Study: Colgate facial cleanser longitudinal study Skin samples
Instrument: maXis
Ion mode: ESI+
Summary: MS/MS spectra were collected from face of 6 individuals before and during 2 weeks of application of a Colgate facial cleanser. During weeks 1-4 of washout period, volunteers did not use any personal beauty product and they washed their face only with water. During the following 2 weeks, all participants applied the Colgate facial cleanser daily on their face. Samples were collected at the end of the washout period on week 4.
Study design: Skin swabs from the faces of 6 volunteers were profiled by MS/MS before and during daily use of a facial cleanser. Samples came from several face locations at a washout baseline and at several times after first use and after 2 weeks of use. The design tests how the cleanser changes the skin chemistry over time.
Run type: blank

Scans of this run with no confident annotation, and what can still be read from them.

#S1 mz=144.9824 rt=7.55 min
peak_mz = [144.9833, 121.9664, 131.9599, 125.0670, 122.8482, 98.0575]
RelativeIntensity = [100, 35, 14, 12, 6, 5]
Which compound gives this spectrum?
Best ion formula, uncertain: C5H2N2NaS+.

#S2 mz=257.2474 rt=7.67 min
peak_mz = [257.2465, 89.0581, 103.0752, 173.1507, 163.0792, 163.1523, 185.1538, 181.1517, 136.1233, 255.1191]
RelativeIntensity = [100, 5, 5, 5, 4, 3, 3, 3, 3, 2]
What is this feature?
Ion C16H33O2+, likely [M+H]+ of C16H32O2; structure open.

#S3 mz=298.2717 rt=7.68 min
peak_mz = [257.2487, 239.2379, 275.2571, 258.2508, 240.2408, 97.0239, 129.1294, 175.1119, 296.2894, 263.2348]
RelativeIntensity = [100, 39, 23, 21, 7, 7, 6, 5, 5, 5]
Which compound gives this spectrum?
Composition C18H36NO2+; not identified further. A better scan would help confirm this.
Peak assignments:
- 239.2379 = C16H31O+ (C2H5NO lost)
- 257.2487 = C16H33O2+ (C2H3N lost)
- 263.2348 = C18H31O+ (H2O + NH3 lost)

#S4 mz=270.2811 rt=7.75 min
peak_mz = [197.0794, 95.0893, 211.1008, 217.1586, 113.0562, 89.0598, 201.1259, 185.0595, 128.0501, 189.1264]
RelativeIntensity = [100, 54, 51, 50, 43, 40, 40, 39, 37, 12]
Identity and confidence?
Best ion formula, uncertain: C17H36NO+. A better scan would help confirm this.

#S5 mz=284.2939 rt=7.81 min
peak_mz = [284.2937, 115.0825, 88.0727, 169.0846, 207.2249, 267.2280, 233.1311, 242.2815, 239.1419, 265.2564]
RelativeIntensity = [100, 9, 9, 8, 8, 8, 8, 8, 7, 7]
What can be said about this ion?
Best ion formula, uncertain: C18H38NO+. A better scan would help confirm this.

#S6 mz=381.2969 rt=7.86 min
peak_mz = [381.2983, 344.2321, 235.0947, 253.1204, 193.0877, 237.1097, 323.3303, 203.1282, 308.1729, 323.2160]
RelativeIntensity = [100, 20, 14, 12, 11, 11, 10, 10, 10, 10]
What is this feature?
Composition C21H42NaO4+; not identified further. This ion alone may not settle the call.

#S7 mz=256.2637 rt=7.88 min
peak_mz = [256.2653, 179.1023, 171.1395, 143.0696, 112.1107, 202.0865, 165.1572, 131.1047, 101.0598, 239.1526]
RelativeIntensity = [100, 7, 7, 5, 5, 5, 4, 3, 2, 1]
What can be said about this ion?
Composition C16H34NO+; not identified further. A better scan would help confirm this.

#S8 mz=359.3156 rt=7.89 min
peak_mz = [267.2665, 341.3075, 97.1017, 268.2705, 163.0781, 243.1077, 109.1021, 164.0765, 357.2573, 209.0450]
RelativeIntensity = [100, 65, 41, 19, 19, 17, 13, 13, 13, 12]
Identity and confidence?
Composition C21H43O4+; not identified further. A better scan would help confirm this.

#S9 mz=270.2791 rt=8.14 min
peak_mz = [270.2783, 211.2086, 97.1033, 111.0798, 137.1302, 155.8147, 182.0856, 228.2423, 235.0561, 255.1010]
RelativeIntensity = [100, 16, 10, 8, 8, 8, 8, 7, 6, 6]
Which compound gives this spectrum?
Best ion formula, uncertain: C17H36NO+. A better scan would help confirm this.

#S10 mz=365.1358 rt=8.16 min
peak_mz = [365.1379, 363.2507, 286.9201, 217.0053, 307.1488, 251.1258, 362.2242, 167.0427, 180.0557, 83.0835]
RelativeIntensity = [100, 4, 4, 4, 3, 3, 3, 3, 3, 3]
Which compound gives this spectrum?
Best ion formula, uncertain: C20H22NaO5+. A better scan would help confirm this.

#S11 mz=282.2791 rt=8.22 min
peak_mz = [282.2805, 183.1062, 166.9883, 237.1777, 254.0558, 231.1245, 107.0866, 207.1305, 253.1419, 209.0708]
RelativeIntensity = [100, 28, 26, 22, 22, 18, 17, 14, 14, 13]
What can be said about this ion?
Best ion formula, uncertain: C18H36NO+.

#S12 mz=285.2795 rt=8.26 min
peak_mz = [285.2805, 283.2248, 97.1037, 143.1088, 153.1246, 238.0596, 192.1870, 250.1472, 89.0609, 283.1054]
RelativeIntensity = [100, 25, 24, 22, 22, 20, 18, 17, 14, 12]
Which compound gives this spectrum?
Best ion formula, uncertain: C18H37O2+. A better scan would help confirm this.

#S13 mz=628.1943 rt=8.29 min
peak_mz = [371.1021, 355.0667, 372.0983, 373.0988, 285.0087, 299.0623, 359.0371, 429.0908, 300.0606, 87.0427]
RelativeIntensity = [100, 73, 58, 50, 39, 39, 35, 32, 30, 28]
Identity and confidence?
Likely siloxane background ion. A better scan would help confirm this.

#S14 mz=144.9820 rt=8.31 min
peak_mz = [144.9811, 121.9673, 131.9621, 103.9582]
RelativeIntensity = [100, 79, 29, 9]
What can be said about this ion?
Likely inorganic or metal-containing ion.

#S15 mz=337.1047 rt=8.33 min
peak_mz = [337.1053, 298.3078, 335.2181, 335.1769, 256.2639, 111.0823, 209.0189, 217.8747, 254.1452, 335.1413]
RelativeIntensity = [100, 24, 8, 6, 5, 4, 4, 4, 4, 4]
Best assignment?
Best ion formula, uncertain: C18H18NaO5+. A better scan would help confirm this.
